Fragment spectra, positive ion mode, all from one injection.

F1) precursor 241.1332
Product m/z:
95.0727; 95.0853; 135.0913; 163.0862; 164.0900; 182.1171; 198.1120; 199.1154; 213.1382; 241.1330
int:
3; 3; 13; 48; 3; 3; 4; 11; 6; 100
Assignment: Ion C15H17N2O+, likely [M+H]+ of C15H16N2O; structure open. Eluted at 5.1 min.
Peak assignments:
- 95.0853 C7H11+
- 135.0913 C8H11N2+
- 163.0862 C9H11N2O+
- 213.1382 C14H17N2+
- 241.1330 C15H17N2O+ precursor
Candidates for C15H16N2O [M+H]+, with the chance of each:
- 3-benzyl-5,6,7,8-tetrahydro-1H-quinoxalin-2-one, O=c1[nH]c2c(nc1Cc1ccccc1)CCCC2 0.20
- none of these 0.80

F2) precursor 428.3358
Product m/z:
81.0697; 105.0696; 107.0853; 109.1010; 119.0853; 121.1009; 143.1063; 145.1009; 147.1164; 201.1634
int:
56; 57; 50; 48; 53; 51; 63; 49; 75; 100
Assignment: Ion C24H46NO5+, likely [M+NH4]+ of C24H42O5; structure open. Eluted at 5.2 min.
Peak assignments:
- 81.0697 C6H9+
- 105.0696 C8H9+
- 107.0853 C8H11+
- 109.1010 C8H13+
- 119.0853 C9H11+
- 121.1009 C9H13+
- 143.1063 C8H15O2+
- 145.1009 C11H13+
- 147.1164 C11H15+
- 201.1634 C15H21+

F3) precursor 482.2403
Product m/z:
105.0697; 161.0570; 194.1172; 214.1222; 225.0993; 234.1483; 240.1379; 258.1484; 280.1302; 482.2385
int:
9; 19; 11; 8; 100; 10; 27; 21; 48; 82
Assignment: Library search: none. No formula scored well. By mass alone: 105.0697 C8H9+. Eluted at 5.2 min.

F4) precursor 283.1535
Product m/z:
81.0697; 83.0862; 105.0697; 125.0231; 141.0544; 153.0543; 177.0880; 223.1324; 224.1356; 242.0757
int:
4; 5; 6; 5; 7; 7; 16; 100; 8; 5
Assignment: Ion C15H23O5+, likely [M+H]+ of C15H22O5; structure open. Eluted at 5.3 min.
Peak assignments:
- 83.0862 C6H11+
- 105.0697 C8H9+
- 125.0231 C6H5O3+
- 141.0544 C7H9O3+
- 153.0543 C8H9O3+
- 223.1324 C13H19O3+

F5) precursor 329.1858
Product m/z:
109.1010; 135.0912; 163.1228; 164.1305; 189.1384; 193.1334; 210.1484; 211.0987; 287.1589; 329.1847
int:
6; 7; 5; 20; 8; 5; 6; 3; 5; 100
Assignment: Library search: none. Formula candidates: C19H25N2O3+ (score 0.84, explains 79%). The first would be C19H24N2O3 as [M+H]+. Under C19H25N2O3+: main product ions: 210.1484 C12H20NO2+, 193.1334 C11H17N2O+, 189.1384 C12H17N2+, 163.1228 C10H15N2+, 135.0912 C8H11N2+, 109.1010 C8H13+. Eluted at 5.3 min.

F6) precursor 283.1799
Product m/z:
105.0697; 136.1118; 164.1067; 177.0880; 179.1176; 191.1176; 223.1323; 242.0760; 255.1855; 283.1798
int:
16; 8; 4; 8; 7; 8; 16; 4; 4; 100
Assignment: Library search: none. No formula scored well. Losses from the precursor: CO to 255.1855. By mass alone: 164.1067 C10H14NO+, 136.1118 C9H14N+, 105.0697 C8H9+. Eluted at 5.3 min.

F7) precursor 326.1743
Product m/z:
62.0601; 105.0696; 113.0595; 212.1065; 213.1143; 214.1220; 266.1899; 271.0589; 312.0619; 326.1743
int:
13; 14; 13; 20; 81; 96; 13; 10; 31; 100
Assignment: Best ion formula, uncertain: C20H24NO3+. Eluted at 5.4 min.
Peak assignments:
- 62.0601 C2H8NO+
- 105.0696 C8H9+
- 113.0595 C6H9O2+
- 212.1065 C14H14NO+
- 213.1143 C14H15NO+•
- 214.1220 C14H16NO+
- 326.1743 C20H24NO3+ precursor

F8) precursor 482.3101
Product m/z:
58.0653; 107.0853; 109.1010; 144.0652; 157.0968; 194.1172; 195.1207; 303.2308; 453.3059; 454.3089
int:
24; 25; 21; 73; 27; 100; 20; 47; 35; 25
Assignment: Composition C26H44NO7+; not identified further. This scan alone may not settle the call. Eluted at 5.4 min.
Peak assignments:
- 107.0853 C8H11+
- 109.1010 C8H13+
- 194.1172 C11H16NO2+
- 303.2308 C20H31O2+
- 453.3059 C25H43NO6+•

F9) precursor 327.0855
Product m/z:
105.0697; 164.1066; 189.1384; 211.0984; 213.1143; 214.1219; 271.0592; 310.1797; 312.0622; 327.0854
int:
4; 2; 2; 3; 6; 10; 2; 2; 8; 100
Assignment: Best ion formula, uncertain: C18H15O6+. Eluted at 5.4 min.

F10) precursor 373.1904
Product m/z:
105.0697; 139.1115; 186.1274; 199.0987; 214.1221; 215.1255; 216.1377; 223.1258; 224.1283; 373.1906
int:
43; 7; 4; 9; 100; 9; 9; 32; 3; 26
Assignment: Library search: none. No formula scored well. By mass alone: 139.1115 C9H15O+, 105.0697 C8H9+. Eluted at 5.5 min.

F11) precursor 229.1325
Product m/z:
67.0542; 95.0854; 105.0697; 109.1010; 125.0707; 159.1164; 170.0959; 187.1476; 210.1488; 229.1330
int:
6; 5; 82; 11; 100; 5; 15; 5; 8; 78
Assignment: Ion C14H17N2O+, likely [M+H]+ of C14H16N2O; structure open. Eluted at 5.5 min.
Peak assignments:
- 67.0542 C5H7+
- 95.0854 C7H11+
- 105.0697 C8H9+
- 109.1010 C8H13+
- 125.0707 C6H9N2O+
- 159.1164 C12H15+
- 170.0959 C12H12N+
- 229.1330 C14H17N2O+ precursor

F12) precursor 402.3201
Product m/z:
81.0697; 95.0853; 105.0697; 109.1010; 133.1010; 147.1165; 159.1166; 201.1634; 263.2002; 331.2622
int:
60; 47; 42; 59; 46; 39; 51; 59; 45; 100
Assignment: Best ion formula, uncertain: C22H44NO5+. Eluted at 5.5 min.
Peak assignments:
- 81.0697 C6H9+
- 95.0853 C7H11+
- 105.0697 C8H9+
- 109.1010 C8H13+
- 133.1010 C10H13+
- 147.1165 C11H15+
- 159.1166 C12H15+
- 201.1634 C15H21+
- 331.2622 C22H35O2+

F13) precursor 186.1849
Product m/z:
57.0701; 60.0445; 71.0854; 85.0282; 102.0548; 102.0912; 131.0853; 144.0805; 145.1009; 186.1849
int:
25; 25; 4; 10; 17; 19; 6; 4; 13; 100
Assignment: Ion C11H24NO+, likely [M+H]+ of C11H23NO; structure open. Eluted at 5.6 min.
Peak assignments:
- 57.0701 C4H9+
- 60.0445 C2H6NO+
- 71.0854 C5H11+
- 102.0912 C5H12NO+
- 186.1849 C11H24NO+ precursor

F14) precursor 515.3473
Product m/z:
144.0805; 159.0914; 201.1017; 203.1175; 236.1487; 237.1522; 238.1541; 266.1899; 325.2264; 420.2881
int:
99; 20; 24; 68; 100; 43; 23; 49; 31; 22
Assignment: Best ion formula, uncertain: C30H47N2O5+. Eluted at 5.7 min.
Peak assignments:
- 144.0805 C10H10N+
- 159.0914 C10H11N2+
- 201.1017 C12H13N2O+
- 203.1175 C12H15N2O+
- 236.1487 C10H22NO5+
- 266.1899 C19H24N+
- 325.2264 C21H29N2O+
- 420.2881 C28H38NO2+
Candidates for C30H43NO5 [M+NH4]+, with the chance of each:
- C=CCC1C(=O)C(C)(C)C(O)CC(=O)OC(C(C)=Cc2ccccn2)CC=C(C)CCCC(C)C1O 0.10
- none of these 0.90

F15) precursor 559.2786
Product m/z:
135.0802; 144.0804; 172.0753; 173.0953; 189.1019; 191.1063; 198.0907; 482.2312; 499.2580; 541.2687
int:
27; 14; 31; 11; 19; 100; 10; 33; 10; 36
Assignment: Best ion formula, uncertain: C33H39N2O6+. Eluted at 6.0 min.
Peak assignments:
- 135.0802 C9H11O+
- 144.0804 C10H10N+
- 172.0753 C11H10NO+
- 173.0953 C12H13O+
- 189.1019 C11H13N2O+
- 191.1063 C12H15O2+
- 198.0907 C13H12NO+
- 482.2312 C31H32NO4+
- 499.2580 C31H35N2O4+
- 541.2687 C33H37N2O5+

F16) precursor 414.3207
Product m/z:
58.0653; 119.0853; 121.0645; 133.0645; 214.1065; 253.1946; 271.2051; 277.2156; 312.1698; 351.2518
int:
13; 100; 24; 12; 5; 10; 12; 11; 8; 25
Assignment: Best ion formula, uncertain: C23H44NO5+. Eluted at 6.3 min.
Peak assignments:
- 58.0653 C3H8N+
- 119.0853 C9H11+
- 121.0645 C8H9O+
- 133.0645 C9H9O+
- 214.1065 C10H16NO4+
- 351.2518 C21H35O4+

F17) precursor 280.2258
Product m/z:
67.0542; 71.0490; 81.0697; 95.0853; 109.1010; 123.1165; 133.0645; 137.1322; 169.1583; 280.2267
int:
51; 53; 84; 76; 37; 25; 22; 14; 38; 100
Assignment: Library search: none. Formula candidates: C17H30NO2+ (score 0.52, explains 94%). Under C17H30NO2+: peaks explained: 169.1583 C11H21O+, 137.1322 C10H17+, 133.0645 C9H9O+, 123.1165 C9H15+, 109.1010 C8H13+, 95.0853 C7H11+, 81.0697 C6H9+, 71.0490 C4H7O+, 67.0542 C5H7+. Eluted at 6.3 min.

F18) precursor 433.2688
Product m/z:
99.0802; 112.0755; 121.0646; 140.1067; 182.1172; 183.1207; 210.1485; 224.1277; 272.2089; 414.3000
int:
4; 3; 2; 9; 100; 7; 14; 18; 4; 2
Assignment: Best ion formula, uncertain: C24H37N2O5+. Eluted at 6.3 min.
Peak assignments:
- 140.1067 C8H14NO+
- 182.1172 C10H16NO2+
- 210.1485 C12H20NO2+
- 224.1277 C12H18NO3+

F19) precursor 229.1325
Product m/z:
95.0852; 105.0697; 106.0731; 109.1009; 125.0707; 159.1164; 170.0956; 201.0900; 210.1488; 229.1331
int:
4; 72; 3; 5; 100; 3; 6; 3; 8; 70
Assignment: Ion C14H17N2O+, likely [M+H]+ of C14H16N2O; structure open. Eluted at 6.4 min.
Peak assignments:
- 95.0852 C7H11+
- 105.0697 C8H9+
- 109.1009 C8H13+
- 125.0707 C6H9N2O+
- 170.0956 C12H12N+
- 229.1331 C14H17N2O+ precursor

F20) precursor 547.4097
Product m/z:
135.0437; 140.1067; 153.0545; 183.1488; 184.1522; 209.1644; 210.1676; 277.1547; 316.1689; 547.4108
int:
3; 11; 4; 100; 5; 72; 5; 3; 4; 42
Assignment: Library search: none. Formula candidates: C32H55N2O5+ (score 0.76, explains 84%). Under C32H55N2O5+: main product ions: 209.1644 C12H21N2O+, 183.1488 C10H19N2O+, 153.0545 C8H9O3+, 140.1067 C8H14NO+. Eluted at 6.5 min.

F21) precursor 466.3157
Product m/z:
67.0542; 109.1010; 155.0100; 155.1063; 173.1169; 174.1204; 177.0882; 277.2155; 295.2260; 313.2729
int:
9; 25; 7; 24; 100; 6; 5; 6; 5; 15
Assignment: Best ion formula, uncertain: C26H44NO6+. Eluted at 6.5 min.
Peak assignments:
- 67.0542 C5H7+
- 109.1010 C8H13+
- 155.1063 C9H15O2+
- 173.1169 C9H17O3+
- 277.2155 C18H29O2+
- 295.2260 C18H31O3+
- 313.2729 C19H37O3+

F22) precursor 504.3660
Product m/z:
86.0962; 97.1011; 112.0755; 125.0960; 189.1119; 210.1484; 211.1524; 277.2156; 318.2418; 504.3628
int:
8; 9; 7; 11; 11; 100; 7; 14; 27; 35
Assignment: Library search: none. Formula candidates: C30H50NO5+ (score 0.49, explains 92%). By mass alone: 125.0960 C8H13O+, 112.0755 C6H10NO+, 97.1011 C7H13+, 86.0962 C5H12N+. Eluted at 6.5 min.

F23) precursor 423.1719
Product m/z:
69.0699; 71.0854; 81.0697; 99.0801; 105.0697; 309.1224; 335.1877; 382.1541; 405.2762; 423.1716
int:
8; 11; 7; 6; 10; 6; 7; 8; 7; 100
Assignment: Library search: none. No formula scored well. By mass alone: 105.0697 C8H9+, 99.0801 C6H11O+, 81.0697 C6H9+, 71.0854 C5H11+, 69.0699 C5H9+. Eluted at 6.6 min.

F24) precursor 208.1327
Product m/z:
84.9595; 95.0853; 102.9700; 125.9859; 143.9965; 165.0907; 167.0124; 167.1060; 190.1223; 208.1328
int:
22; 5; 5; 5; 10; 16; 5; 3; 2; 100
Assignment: Best ion formula, uncertain: C12H18NO2+. This scan alone may not settle the call. Eluted at 6.6 min.

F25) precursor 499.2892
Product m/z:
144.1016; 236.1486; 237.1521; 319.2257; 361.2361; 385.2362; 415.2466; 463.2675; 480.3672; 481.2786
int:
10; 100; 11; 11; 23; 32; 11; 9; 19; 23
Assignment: Best ion formula, uncertain: C26H43O9+. This ion alone may not settle the call. Eluted at 6.7 min.

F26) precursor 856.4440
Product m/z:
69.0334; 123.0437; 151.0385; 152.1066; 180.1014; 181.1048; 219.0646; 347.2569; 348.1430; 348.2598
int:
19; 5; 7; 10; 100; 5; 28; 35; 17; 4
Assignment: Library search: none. No formula scored well. By mass alone: 152.1066 C9H14NO+, 69.0334 C4H5O+. Eluted at 6.7 min.

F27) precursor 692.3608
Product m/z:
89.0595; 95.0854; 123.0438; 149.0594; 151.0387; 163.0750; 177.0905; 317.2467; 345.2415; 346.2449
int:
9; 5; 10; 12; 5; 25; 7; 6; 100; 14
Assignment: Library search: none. Formula candidates: C36H54NO12+ (score 0.10, explains 94%). By mass alone: 123.0438 C7H7O2+, 95.0854 C7H11+, 89.0595 C4H9O2+. Eluted at 6.8 min.

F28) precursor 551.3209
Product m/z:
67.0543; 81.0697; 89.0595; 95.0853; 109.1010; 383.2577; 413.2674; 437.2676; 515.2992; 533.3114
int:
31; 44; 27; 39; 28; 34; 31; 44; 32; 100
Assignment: Best ion formula, uncertain: C30H47O9+. Eluted at 7.0 min.
Peak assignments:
- 67.0543 C5H7+
- 81.0697 C6H9+
- 89.0595 C4H9O2+
- 95.0853 C7H11+
- 109.1010 C8H13+
- 383.2577 C25H35O3+
- 413.2674 C26H37O4+
- 437.2676 C28H37O4+
- 515.2992 C30H43O7+
- 533.3114 C30H45O8+

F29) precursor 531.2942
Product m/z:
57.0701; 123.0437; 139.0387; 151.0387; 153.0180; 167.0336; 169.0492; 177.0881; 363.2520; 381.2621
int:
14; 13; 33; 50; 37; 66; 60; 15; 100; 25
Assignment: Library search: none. Formula candidates: C30H43O8+ (score 0.86, explains 88%). Under C30H43O8+: assigned ions: 381.2621 C22H37O5+, 363.2520 C22H35O4+, 169.0492 C8H9O4+, 167.0336 C8H7O4+, 153.0180 C7H5O4+, 151.0387 C8H7O3+, 139.0387 C7H7O3+, 123.0437 C7H7O2+, 57.0701 C4H9+. Eluted at 7.0 min.

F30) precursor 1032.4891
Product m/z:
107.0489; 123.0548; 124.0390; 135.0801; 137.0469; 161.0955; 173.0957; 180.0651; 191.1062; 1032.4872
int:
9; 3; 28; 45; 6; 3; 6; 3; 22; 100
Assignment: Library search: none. No formula scored well. By mass alone: 135.0801 C9H11O+, 124.0390 C6H6NO2+, 123.0548 C6H7N2O+, 107.0489 C7H7O+. Eluted at 7.0 min.

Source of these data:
Sample origin: Alternaria
MS platform: Q Exactive
Time: 3 weeks
Extract: ethyl acetate
Method: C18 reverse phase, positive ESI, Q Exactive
Material: fungal culture extract
Data set: Chemical and Genetic Fungal Diversity
Repository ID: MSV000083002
